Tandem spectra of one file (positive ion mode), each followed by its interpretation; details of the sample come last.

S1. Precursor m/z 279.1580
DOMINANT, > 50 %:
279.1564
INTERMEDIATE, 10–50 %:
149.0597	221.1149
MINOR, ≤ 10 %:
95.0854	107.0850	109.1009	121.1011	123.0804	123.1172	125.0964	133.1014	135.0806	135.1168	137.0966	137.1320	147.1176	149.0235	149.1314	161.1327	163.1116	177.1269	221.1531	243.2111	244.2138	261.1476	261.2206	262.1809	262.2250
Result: Losses from the precursor: H2O to 261.1476, C5H8O4 to 147.1176, C6H10O4 to 133.1014. Fragments with one fitting formula: 163.1116 C11H15O+, 161.1327 C12H17+, 137.1320 C10H17+, 137.0966 C9H13O+, 135.1168 C10H15+, 135.0806 C9H11O+, 133.1014 C10H13+, 125.0964 C8H13O+, 123.1172 C9H15+, 123.0804 C8H11O+, 121.1011 C9H13+, 109.1009 C8H13+, 107.0850 C8H11+, 95.0854 C7H11+. No confident formula. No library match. Observed at 5.1 min.

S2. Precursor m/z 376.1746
DOMINANT, > 50 %:
320.1123 [C16H18NO6+ loss of C4H8]	376.1750 [C20H26NO6+ (precursor)]
INTERMEDIATE, 10–50 %:
263.0465	264.0502 [C12H10NO6+]	319.1092
MINOR, ≤ 10 %:
128.9534	130.0038	133.1785	335.9312
Result: Best ion formula, uncertain: C20H26NO6+. This scan alone may not settle the call. Confidence 0.55. Observed at 4.6 min.

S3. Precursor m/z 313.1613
DOMINANT, > 50 %:
181.0834 [C8H14NaO3+]	313.1619 [C14H26NaO6+ (precursor)]
INTERMEDIATE, 10–50 %:
183.0627 [C7H12NaO4+]
MINOR, ≤ 10 %:
95.0465	123.0416 [C5H8NaO2+]	131.0704	133.0859	137.0573	138.0651	140.1438	175.0965	176.1006	181.0118	195.0991 [C9H16NaO3+]	237.1105	239.1258	253.1417	255.1204 [C11H20NaO5+ loss of C3H6O]	271.1658	281.1354	283.1145	295.1539
Result: Likely formula C14H26O6 ([M+Na]+, ion C14H26NaO6+). Confidence 0.87. Observed at 4.0 min.

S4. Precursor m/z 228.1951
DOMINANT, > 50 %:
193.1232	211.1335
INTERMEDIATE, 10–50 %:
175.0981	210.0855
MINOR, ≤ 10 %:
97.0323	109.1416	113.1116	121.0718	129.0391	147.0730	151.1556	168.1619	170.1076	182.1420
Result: The ion is C13H26NO2+. This scan alone may not settle the call. Much of the strong signal is not assigned to this ion. Observed at 4.8 min.

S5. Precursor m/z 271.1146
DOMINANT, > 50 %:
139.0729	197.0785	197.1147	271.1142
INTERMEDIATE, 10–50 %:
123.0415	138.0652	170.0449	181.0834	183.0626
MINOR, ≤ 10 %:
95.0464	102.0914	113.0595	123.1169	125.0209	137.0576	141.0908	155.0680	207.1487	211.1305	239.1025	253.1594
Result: Losses from the precursor: C2H2O3 to 197.1147, C5H8O4 to 139.0729. Fragments with one fitting formula: 141.0908 C8H13O2+, 113.0595 C6H9O2+. No confident formula. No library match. Observed at 4.3 min.

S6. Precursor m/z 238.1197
DOMINANT, > 50 %:
156.1383 [C9H18NO+ loss of C2H3KO]	238.1204 [C11H21KNO2+ (precursor)]
INTERMEDIATE, 10–50 %:
98.0962 [C6H12N+]	180.0783 [C8H15KNO+ loss of C3H6O]
MINOR, ≤ 10 %:
138.1274	221.1170	221.1534
Result: Best ion formula, uncertain: C11H21KNO2+. Another ion of the same compound would help confirm this. Confidence 0.90. Observed at 4.7 min.

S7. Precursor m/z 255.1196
DOMINANT, > 50 %:
181.0834 [C8H14NaO3+ loss of C3H6O2]	255.1202 [C11H20NaO5+ (precursor)]
INTERMEDIATE, 10–50 %:
123.0415 [C5H8NaO2+]	195.1379
MINOR, ≤ 10 %:
109.1009	123.1167 [C9H15+]	125.0203	137.0573 [C6H10NaO2+]	138.0650	138.1277	140.1067	140.1434	149.1321	166.0863	182.1172	183.0618	197.0783	197.1150 [C9H18NaO3+ loss of C2H2O2]	222.1461	223.0940	223.1497	237.1106	237.1476
Result: Best ion formula, uncertain: C11H20NaO5+. Confidence 0.65. Observed at 4.1 min.

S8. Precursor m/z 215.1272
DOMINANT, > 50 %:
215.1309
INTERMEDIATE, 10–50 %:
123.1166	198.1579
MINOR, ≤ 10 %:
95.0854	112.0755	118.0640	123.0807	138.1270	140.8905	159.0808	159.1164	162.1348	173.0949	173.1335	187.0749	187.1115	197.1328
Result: Fragments with one fitting formula: 123.1166 C9H15+, 123.0807 C8H11O+, 95.0854 C7H11+. No confident formula. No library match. Observed at 4.2 min.

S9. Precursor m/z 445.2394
DOMINANT, > 50 %:
195.0991 [C9H16NaO3+]	253.1410 [C12H22NaO4+]	371.2050	445.2409 [C20H38NaO9+ (precursor)]
INTERMEDIATE, 10–50 %:
137.0570 [C6H10NaO2+]	181.0835 [C8H14NaO3+]	183.0627 [C7H12NaO4+]	239.1253 [C11H20NaO4+]	311.1830 [C15H28NaO5+]	313.1625 [C14H26NaO6+]	313.1974 [C15H30NaO5+]	385.2556
MINOR, ≤ 10 %:
123.0415 [C5H8NaO2+]	139.0730 [C6H12NaO2+]	140.0808	151.0729 [C7H12NaO2+]	179.1058 [C11H15O2+]	197.0788 [C8H14NaO4+]	197.1148 [C9H18NaO3+]	235.1316	237.1468 [C12H22NaO3+]	255.1209 [C11H20NaO5+]	255.1565 [C12H24NaO4+]	295.1515 [C14H24NaO5+]	297.1669 [C14H26NaO5+]	327.2128 [C16H32NaO5+]	341.0147	359.0295
Result: Best ion formula, uncertain: C20H38NaO9+. Confidence 0.69. Observed at 4.7 min.

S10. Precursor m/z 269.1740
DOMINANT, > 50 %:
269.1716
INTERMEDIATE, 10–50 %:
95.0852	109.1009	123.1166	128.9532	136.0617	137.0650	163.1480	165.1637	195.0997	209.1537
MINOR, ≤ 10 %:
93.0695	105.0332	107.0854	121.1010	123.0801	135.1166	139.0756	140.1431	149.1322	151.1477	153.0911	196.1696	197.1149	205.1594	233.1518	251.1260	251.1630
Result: Losses from the precursor: C2H4O2 to 209.1537, CH2O2 + H2O to 205.1594, C6H10O4 to 123.1166. Fragments with one fitting formula: 165.1637 C12H21+, 163.1480 C12H19+, 151.1477 C11H19+, 149.1322 C11H17+, 140.1431 C9H18N+, 139.0756 C8H11O2+, 135.1166 C10H15+, 123.1166 C9H15+, 121.1010 C9H13+, 109.1009 C8H13+, 107.0854 C8H11+, 95.0852 C7H11+, 93.0695 C7H9+. No confident formula. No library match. Observed at 5.0 min.

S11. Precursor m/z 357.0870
DOMINANT, > 50 %:
198.0169 [C9H5NNaO3+]
INTERMEDIATE, 10–50 %:
181.0243 [C7H5N2O4+]	181.9622	313.1218
MINOR, ≤ 10 %:
239.0610 [C12H12N2NaS+]	253.1322	262.0817	263.0324	269.1768	329.1367	338.2415	339.3022	340.2256
Result: [M+Na]+ of C16H18N2O4S; probably Penicillin G, CC1(C)SC2C(NC(=O)Cc3ccccc3)C(=O)N2C1C(=O)O or a near isomer. This scan alone may not settle the call. Confidence 0.83. Observed at 3.8 min.
Chance of each structure for C16H18N2O4S [M+Na]+: Penicillin G, CC1(C)SC2C(NC(=O)Cc3ccccc3)C(=O)N2C1C(=O)O, p=0.83; none of these, p=0.17

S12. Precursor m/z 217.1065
DOMINANT, > 50 %:
155.0704 [C8H11O3+ loss of C2H6O2]	217.1070 [C10H17O5+ (precursor)]
INTERMEDIATE, 10–50 %:
111.0439 [C6H7O2+]	173.0809 [C8H13O4+ loss of C2H4O]
MINOR, ≤ 10 %:
101.0595	111.0803	114.1278	125.0963	127.0754	129.0545	133.0649	142.1226	157.1226	159.1168	161.0597	161.0960	175.1117	175.9850	189.0545	189.0910	189.1275	199.0966 [C10H15O4+ loss of H2O]	199.1478	200.1281
Result: Best ion formula, uncertain: C10H17O5+. This spectrum alone may not be enough to confirm it. Confidence 0.68. Observed at 4.6 min.
Chance of each structure: Lactone G (AA-DEG), O=C1CCCCC(=O)OCCOCCO1 as [M+H]+, p=0.27; bis(2-hydroxyethyl) hexanedioate, O=C(CCCCC(=O)OCCO)OCCO as [M+H-H2O]+, p=0.11; none of these, p=0.62

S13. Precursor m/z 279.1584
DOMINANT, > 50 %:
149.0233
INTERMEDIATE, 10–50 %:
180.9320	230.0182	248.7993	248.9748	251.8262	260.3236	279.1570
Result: Likely formula C16H22O4 ([M+H]+, ion C16H23O4+). Observed at 3.6 min.

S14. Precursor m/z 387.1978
DOMINANT, > 50 %:
387.2002 [C17H32NaO8+ (precursor)]
INTERMEDIATE, 10–50 %:
181.0835 [C8H14NaO3+]	183.0627 [C7H12NaO4+]	195.0991 [C9H16NaO3+]	253.1411 [C12H22NaO4+]	255.1203 [C11H20NaO5+]	255.1568 [C12H24NaO4+]	313.1623 [C14H26NaO6+ loss of C3H6O2]
MINOR, ≤ 10 %:
95.0463	123.0416 [C5H8NaO2+]	125.0203	137.0574 [C6H10NaO2+]	138.0655	139.0729 [C6H12NaO2+]	152.0809	165.0519	179.1049	197.0789 [C8H14NaO4+]	197.1149 [C9H18NaO3+]	237.1101	237.1464 [C12H22NaO3+]	239.1255 [C11H20NaO4+]	269.1726 [C13H26NaO4+]	295.1513	297.1302	313.1935	327.2141	348.2109
Result: Likely formula C17H32O8 ([M+Na]+, ion C17H32NaO8+). Confidence 0.85. Observed at 4.4 min.

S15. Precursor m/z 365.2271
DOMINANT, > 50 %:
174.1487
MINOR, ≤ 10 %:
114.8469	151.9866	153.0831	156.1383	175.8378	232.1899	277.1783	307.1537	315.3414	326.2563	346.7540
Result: Fragments with one fitting formula: 174.1487 C9H20NO2+. Tentative formulas, best first: C16H33N2O7+ (52% of fragment height). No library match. Observed at 4.0 min.

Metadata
Organism or sample type: Homo sapiens
Acquired on: LTQ Orbitrap Velos
Preparation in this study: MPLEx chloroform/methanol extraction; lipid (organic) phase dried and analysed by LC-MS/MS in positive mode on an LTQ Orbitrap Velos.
Run details: material: Calu-3 2B4 cells; treatment: mock infection; time: 3 hours; method: lipidomics, positive mode
Study: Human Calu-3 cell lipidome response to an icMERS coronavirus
